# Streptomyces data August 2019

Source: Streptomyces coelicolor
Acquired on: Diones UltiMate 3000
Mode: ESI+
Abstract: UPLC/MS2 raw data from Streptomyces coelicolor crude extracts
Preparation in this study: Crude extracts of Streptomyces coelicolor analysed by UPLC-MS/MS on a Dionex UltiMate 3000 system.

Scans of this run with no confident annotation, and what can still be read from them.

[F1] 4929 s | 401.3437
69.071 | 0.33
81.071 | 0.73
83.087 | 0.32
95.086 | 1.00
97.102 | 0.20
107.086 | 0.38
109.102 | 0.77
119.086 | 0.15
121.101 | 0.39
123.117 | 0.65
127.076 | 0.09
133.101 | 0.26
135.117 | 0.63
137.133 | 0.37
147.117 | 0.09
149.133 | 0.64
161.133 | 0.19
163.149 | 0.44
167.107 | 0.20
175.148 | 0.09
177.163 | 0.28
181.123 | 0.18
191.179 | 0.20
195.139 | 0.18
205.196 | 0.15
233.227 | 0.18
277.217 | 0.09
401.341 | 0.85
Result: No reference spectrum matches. Formula candidates: C27H45O2+ (69% of fragment height). If C27H45O2+: fragment formulas: 277.217 C18H29O2+, 233.227 C17H29+, 205.196 C15H25+, 195.139 C12H19O2+, 181.123 C11H17O2+, 175.148 C13H19+, 167.107 C10H15O2+, 163.149 C12H19+, 161.133 C12H17+, 149.133 C11H17+, 147.117 C11H15+, 137.133 C10H17+, 135.117 C10H15+, 133.101 C10H13+, 127.076 C7H11O2+, 123.117 C9H15+, 121.101 C9H13+, 119.086 C9H11+, 109.102 C8H13+, 107.086 C8H11+, 97.102 C7H13+, 95.086 C7H11+, 83.087 C6H11+, 81.071 C6H9+, 69.071 C5H9+.

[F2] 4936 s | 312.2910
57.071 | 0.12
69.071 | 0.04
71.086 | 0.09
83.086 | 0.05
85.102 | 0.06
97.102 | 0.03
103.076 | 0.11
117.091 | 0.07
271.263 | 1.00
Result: Ion formula probably C19H38NO2+.

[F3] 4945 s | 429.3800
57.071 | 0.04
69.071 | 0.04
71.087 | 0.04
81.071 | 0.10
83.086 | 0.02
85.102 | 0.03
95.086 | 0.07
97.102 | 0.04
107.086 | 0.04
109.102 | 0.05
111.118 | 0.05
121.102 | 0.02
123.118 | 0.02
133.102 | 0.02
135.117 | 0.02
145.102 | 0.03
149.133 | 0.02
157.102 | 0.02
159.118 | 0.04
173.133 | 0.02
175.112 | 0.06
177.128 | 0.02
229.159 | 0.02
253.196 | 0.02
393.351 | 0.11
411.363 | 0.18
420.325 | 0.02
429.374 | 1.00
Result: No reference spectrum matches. No confident formula. Fragments with one fitting formula: 173.133 C13H17+, 159.118 C12H15+, 149.133 C11H17+, 145.102 C11H13+, 135.117 C10H15+, 133.102 C10H13+, 123.118 C9H15+, 121.102 C9H13+, 111.118 C8H15+, 109.102 C8H13+, 107.086 C8H11+, 95.086 C7H11+, 83.086 C6H11+, 81.071 C6H9+.
